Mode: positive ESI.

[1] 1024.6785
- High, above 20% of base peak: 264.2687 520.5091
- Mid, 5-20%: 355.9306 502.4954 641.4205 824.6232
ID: Best ion formula, uncertain: C52H98NO18+. Another ion of the same compound would help confirm this. (p = 0.74).
Assigned peaks: 264.2687: C18H34N+

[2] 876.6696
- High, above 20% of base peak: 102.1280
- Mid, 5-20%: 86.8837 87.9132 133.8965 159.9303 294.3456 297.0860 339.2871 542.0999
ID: Best ion formula, uncertain: C48H95NO10P+. (p = 0.72).

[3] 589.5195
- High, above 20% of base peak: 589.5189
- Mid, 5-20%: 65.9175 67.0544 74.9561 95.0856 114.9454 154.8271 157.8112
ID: Best ion formula, uncertain: C38H69O4+.

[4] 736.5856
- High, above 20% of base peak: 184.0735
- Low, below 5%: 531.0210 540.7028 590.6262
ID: Tentatively the lipid PC O-32:0;O (C40H82NO8P, [M+H]+). (p = 0.79).
Assigned peaks: 184.0735: C5H15NO4P+

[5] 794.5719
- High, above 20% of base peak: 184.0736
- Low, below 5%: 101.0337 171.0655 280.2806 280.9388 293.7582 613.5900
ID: Best ion formula, uncertain: C45H81NO8P+. (p = 0.84).
Assigned peaks: 184.0736: C5H15NO4P+; 613.5900: C42H77O2+

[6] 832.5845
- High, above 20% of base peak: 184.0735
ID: Ion C48H83NO8P+, likely [M+H]+ of C48H82NO8P; structure open. (p = 0.72).
Assigned peaks: 184.0735: C5H15NO4P+

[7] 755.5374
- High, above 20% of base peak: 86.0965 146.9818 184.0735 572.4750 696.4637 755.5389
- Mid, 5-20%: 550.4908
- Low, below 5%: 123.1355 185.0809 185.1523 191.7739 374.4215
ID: Precursor loses C3H9N to 696.4637. Small ions: 86.0965 C5H12N+.

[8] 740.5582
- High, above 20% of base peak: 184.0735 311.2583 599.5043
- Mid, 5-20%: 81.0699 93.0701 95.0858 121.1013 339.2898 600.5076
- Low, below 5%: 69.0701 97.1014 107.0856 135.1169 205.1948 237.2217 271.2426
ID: Tentatively the lipid PC O-34:4 (C42H79NO7P, [M]+). (p = 0.61).
Assigned peaks: 81.0699: C6H9+; 93.0701: C7H9+; 95.0858: C7H11+; 121.1013: C9H13+; 135.1169: C10H15+; 184.0735: C5H15NO4P+; 237.2217: C16H29O+; 311.2583: C19H35O3+; 339.2898: C21H39O3+; 599.5043: C39H67O4+

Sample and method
Source: Homo sapiens
Instrument: Thermo Q Exactive Orbitrap
Sample: method: positive polarity, reversed-phase C18; material: LNCaP AI cells; extract: butanol-methanol (1:1); strain: LNCaP AI; chromatography: Reversed phase; Acquity CSH C18 (100 x 2.1mm, 1.7um)
Dataset: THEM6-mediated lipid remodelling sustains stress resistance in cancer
